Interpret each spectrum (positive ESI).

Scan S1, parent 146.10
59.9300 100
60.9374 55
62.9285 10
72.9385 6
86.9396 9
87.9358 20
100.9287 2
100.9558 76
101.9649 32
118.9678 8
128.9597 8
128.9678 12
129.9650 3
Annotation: Reads as inorganic or metal-containing ion. Confidence 0.80. Retention 15.1 min.

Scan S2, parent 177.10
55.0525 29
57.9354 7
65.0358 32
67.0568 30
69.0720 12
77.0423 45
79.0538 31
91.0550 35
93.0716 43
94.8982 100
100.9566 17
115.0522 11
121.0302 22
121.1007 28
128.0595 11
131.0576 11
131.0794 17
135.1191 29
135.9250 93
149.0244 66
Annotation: By mass alone: 121.1007 C9H13+, 79.0538 C6H7+. No formula scored well. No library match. Retention 15.1 min.

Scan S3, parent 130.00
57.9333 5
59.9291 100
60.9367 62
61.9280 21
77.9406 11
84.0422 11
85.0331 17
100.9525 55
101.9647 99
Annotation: Reads as inorganic or metal-containing ion. Confidence 0.80. Retention 15.1 min.

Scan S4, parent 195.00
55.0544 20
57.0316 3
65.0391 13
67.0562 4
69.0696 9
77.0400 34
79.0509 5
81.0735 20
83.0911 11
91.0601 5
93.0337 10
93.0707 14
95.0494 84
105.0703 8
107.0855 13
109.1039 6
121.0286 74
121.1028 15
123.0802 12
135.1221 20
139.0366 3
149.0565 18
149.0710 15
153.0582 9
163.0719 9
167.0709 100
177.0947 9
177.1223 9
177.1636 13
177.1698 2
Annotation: No formula scored well. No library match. Retention 15.1 min.

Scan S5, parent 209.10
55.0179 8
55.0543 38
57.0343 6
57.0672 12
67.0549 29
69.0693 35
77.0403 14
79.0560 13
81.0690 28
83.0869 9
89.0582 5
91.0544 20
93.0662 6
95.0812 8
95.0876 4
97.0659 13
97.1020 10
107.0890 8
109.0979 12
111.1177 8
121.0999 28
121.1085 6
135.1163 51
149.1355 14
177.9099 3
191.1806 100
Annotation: Reads as inorganic or metal-containing ion. This scan alone may not settle the call. Confidence 0.78. Retention 15.1 min.

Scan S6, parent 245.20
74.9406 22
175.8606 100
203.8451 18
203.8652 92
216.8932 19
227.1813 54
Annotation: Reads as inorganic or metal-containing ion. Confidence 0.80. Retention 15.1 min.

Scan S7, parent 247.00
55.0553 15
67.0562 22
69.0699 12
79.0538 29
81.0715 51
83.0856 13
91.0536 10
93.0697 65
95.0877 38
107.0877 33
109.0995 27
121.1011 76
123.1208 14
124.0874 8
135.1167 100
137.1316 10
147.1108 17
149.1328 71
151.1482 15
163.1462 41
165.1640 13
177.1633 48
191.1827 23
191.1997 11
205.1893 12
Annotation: Reads as inorganic or metal-containing ion. This scan alone may not settle the call. Confidence 0.78. Retention 15.1 min.

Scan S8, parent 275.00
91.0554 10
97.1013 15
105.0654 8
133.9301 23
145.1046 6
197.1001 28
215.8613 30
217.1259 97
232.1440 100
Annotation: No formula scored well. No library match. Retention 15.1 min.

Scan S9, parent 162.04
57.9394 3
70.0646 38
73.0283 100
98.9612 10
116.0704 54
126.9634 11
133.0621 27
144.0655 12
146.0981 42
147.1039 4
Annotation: By mass alone: 73.0283 C3H5O2+. No formula scored well. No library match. Retention 15.1 min.

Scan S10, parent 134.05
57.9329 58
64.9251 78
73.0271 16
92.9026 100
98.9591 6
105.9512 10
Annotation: Reads as inorganic or metal-containing ion. Confidence 0.80. Retention 15.1 min.

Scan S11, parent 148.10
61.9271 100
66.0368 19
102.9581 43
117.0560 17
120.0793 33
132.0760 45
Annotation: Reads as inorganic or metal-containing ion. This scan alone may not settle the call. Confidence 0.78. Retention 15.1 min.

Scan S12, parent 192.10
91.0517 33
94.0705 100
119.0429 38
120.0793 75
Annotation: Reads as inorganic or metal-containing ion. This scan alone may not settle the call. Confidence 0.78. Retention 15.1 min.

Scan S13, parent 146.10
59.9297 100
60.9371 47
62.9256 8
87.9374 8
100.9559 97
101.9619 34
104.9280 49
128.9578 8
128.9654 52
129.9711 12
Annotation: Reads as inorganic or metal-containing ion. Confidence 0.80. Retention 15.1 min.

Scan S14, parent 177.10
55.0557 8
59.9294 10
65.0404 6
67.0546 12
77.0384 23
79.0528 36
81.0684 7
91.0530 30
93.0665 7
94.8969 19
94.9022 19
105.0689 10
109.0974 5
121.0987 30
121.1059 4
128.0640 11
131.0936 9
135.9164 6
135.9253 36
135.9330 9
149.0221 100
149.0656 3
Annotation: By mass alone: 67.0546 C5H7+. No formula scored well. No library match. Retention 15.1 min.

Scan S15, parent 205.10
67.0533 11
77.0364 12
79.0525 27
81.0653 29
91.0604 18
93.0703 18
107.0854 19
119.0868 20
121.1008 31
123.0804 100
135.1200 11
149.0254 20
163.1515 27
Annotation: No formula scored well. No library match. Retention 15.1 min.

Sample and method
Species: Mus musculus
Acquired on: ABI Sciex 5600 TripleTOF
Study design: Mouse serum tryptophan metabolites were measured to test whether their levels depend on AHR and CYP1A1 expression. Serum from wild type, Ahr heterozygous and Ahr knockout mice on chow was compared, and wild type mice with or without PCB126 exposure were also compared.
Run details: material: serum; genotype: Ahr knockout (Ahr-/-); treatment: none (chow diet); chromatography: Reversed phase; ACQUITY UPLC BEH C18 (100 x 2.1mm,1.7um)
Dataset: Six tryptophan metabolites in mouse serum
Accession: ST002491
